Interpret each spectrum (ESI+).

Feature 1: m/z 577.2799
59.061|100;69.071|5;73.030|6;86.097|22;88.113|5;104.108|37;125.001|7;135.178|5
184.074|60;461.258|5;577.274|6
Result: Small ions: 104.108 C5H14NO+, 86.097 C5H12N+, 73.030 C3H5O2+, 59.061 C2H7N2+. Often a marker: 104.108 (choline); isomers are possible. Eluted at 145 s.

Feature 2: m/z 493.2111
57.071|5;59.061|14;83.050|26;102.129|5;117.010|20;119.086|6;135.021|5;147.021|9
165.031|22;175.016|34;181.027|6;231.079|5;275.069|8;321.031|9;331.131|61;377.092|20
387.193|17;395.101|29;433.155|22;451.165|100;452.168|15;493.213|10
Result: Tentative composition C22H39O8P2+. Another ion of the same compound would help confirm this. Confidence 0.69. Eluted at 141 s.
Peak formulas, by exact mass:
- m/z 57.071 C4H9+
- m/z 83.050 C5H7O+
- m/z 119.086 C9H11+
- m/z 135.021 C4H8O3P+
- m/z 147.021 C5H8O3P+
- m/z 165.031 C5H10O4P+
- m/z 175.016 C6H8O4P+
- m/z 181.027 C5H10O5P+
- m/z 231.079 C10H16O4P+
- m/z 321.031 C11H15O7P2+
- m/z 377.092 C15H23O7P2+
- m/z 395.101 C15H25O8P2+ (loss of C7H14)
- m/z 433.155 C19H31O7P2+ (loss of C3H8O)
- m/z 451.165 C19H33O8P2+ (loss of C3H6)
- m/z 493.213 precursor

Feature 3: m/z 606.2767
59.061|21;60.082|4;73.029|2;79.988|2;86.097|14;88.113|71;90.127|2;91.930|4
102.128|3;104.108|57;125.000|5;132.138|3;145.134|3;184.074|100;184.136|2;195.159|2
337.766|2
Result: Small ions: 104.108 C5H14NO+, 88.113 C5H14N+, 86.097 C5H12N+, 59.061 C2H7N2+. Often a marker: 104.108 (choline); isomers are possible. Eluted at 143 s.

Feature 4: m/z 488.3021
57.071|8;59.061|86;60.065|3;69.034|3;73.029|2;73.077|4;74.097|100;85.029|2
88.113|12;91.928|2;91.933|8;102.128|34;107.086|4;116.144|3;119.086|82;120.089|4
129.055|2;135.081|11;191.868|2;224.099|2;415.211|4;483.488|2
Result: Small ions: 119.086 C9H11+, 102.128 C6H16N+, 88.113 C5H14N+, 74.097 C4H12N+, 59.061 C2H7N2+, 57.071 C4H9+. Eluted at 146 s.

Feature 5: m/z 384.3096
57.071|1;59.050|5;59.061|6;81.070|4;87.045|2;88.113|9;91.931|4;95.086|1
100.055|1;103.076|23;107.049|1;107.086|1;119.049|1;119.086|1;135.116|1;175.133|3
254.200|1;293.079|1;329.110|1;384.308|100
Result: Likely formula C20H43NO4 ([M+Na]+, ion C20H43NNaO4+). Likely class: Organonitrogen compounds. Another ion of the same compound would help confirm this. Confidence 0.88. Eluted at 144 s.
Peak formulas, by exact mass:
- m/z 59.050 C3H7O+
- m/z 81.070 C6H9+
- m/z 87.045 C4H7O2+
- m/z 88.113 C5H14N+
- m/z 95.086 C7H11+
- m/z 103.076 C5H11O2+
- m/z 119.086 C9H11+
- m/z 175.133 C9H19O3+
- m/z 384.308 precursor

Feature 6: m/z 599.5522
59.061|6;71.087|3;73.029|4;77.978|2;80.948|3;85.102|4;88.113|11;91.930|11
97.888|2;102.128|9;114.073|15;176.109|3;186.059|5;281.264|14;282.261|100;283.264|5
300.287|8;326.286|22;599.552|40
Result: Small ions: 102.128 C6H16N+, 88.113 C5H14N+, 59.061 C2H7N2+. Eluted at 142 s.

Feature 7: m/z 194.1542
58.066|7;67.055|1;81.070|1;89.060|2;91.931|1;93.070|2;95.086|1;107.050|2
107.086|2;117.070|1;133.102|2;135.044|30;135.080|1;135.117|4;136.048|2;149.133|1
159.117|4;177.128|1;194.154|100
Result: Likely formula C12H19NO ([M+H]+, ion C12H20NO+). Eluted at 149 s.

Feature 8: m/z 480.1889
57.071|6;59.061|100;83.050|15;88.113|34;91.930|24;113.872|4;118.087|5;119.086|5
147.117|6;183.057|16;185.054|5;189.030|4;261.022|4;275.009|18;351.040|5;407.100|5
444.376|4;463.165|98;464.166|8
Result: Tentative composition C20H36NO8P2+. Confidence 0.58. Eluted at 142 s.
Peak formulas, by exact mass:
- m/z 57.071 C4H9+
- m/z 83.050 C5H7O+
- m/z 119.086 C9H11+
- m/z 147.117 C11H15+
- m/z 275.009 C6H13O8P2+
- m/z 351.040 C12H17O8P2+
- m/z 463.165 C20H33O8P2+ (loss of NH3)

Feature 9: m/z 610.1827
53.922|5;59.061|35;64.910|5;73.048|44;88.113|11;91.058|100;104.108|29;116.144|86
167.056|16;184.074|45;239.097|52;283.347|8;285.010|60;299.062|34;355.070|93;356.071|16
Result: Reads as siloxane background ion. Confidence 0.95. Eluted at 140 s.

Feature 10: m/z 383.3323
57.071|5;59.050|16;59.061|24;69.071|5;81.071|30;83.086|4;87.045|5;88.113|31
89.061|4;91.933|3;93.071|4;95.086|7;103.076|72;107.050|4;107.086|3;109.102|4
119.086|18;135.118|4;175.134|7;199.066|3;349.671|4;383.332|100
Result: Small ions: 135.118 C10H15+, 119.086 C9H11+, 109.102 C8H13+, 95.086 C7H11+, 93.071 C7H9+, 89.061 C4H9O2+, 88.113 C5H14N+, 87.045 C4H7O2+, 83.086 C6H11+, 81.071 C6H9+, 69.071 C5H9+, 59.061 C2H7N2+, 59.050 C3H7O+, 57.071 C4H9+. Eluted at 149 s.

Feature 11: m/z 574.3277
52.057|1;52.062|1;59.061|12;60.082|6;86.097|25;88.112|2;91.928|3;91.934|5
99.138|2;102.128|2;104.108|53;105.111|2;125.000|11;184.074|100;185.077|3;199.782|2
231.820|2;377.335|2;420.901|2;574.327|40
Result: Tentative composition C26H54ClNO8P+. This scan alone may not settle the call. Confidence 0.87. Eluted at 145 s.
Chance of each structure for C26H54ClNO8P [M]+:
- CCCCCCCCC(O)C(Cl)CCCCCCCC(=O)OC(CO)CO[P+]([O-])(O)OCC[N+](C)(C)C 0.12
- none of these 0.88
Peak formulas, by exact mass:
- m/z 60.082 C3H10N+
- m/z 86.097 C5H12N+
- m/z 104.108 C5H14NO+
- m/z 574.327 precursor

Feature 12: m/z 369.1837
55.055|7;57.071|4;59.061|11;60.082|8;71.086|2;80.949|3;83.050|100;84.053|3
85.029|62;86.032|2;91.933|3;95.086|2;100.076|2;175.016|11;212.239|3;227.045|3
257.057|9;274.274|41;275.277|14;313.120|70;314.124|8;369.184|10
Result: Tentative composition C21H25N2O4+. This scan alone may not settle the call. Confidence 0.63. Eluted at 144 s.
Peak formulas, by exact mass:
- m/z 55.055 C4H7+
- m/z 59.061 C2H7N2+
- m/z 60.082 C3H10N+
- m/z 83.050 C5H7O+
- m/z 85.029 C4H5O2+
- m/z 257.057 C13H9N2O4+
- m/z 313.120 C17H17N2O4+ (loss of C4H8)
- m/z 369.184 precursor

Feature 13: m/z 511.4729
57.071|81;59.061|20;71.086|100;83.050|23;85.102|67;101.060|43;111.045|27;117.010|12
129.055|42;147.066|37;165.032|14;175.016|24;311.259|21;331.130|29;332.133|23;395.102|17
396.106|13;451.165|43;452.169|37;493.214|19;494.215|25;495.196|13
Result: Tentative composition C32H63O4+. Likely class: Fatty Acyls. Confidence 0.66. Eluted at 144 s.
Peak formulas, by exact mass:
- m/z 57.071 C4H9+
- m/z 71.086 C5H11+
- m/z 83.050 C5H7O+
- m/z 85.102 C6H13+
- m/z 101.060 C5H9O2+
- m/z 111.045 C6H7O2+
- m/z 129.055 C6H9O3+
- m/z 147.066 C6H11O4+
- m/z 311.259 C19H35O3+

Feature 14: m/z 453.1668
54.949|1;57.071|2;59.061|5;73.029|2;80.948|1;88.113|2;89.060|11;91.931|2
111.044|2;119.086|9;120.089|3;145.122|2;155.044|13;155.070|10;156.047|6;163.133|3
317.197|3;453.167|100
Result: Small ions: 163.133 C8H19O3+, 119.086 C9H11+, 89.060 C4H9O2+, 88.113 C5H14N+, 73.029 C3H5O2+, 59.061 C2H7N2+, 57.071 C4H9+. Often a marker: 89.060 (polyethylene glycol unit); isomers are possible. Eluted at 139 s.

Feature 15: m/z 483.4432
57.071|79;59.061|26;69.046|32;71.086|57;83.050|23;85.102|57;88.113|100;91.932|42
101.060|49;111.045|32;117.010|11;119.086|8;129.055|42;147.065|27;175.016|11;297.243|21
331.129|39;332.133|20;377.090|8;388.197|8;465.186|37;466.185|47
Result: Likely formula C30H58O4 ([M+H]+, ion C30H59O4+). Likely class: Fatty Acyls. Confidence 0.89. Eluted at 140 s.
Peak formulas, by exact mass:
- m/z 57.071 C4H9+
- m/z 71.086 C5H11+
- m/z 83.050 C5H7O+
- m/z 85.102 C6H13+
- m/z 101.060 C5H9O2+
- m/z 111.045 C6H7O2+
- m/z 119.086 C9H11+
- m/z 129.055 C6H9O3+
- m/z 147.065 C6H11O4+
- m/z 297.243 C18H33O3+

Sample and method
Species: Homo sapiens
MS platform: Q-Exactive
Preparation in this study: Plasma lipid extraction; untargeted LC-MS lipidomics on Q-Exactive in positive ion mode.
Clinical group: early-stage lung cancer
Material: plasma
Method: positive mode LC-MS, Q-Exactive
Project: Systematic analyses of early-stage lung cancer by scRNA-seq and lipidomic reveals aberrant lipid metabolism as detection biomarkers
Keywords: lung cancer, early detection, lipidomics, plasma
